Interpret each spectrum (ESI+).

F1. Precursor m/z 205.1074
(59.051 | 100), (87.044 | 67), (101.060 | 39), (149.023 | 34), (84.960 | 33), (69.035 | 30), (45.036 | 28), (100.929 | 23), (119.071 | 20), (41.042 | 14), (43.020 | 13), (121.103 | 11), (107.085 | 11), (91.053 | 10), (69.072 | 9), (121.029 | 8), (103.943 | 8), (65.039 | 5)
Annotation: C9H17O5+; most likely C9H16O5 as [M+H]+. No structure assigned. Much of the strong signal is not assigned to this ion. Eluted at 2.9 min.

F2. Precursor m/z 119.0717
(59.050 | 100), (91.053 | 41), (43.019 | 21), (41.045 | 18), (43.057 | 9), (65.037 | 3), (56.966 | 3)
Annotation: Mass differences fit C2H4O2 to 59.050. By mass alone: 59.050 C3H7O+, 43.019 C2H3O+. No confident formula. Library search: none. Eluted at 2.9 min.

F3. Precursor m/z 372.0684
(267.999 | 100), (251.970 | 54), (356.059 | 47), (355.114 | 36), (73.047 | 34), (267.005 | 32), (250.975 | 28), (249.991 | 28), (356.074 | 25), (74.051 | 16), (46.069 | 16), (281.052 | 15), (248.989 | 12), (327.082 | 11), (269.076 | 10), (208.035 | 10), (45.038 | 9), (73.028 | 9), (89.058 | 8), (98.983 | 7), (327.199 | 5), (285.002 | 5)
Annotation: By mass alone: 89.058 C4H9O2+, 73.028 C3H5O2+. No confident formula. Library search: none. Eluted at 3.0 min.

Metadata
Source given for the study: unidentified soil organisms
Instrument: TripleTOF 5600
Run details: material: soil; method: positive mode, TripleTOF 5600
Title: Nitrogen deposition soil samples
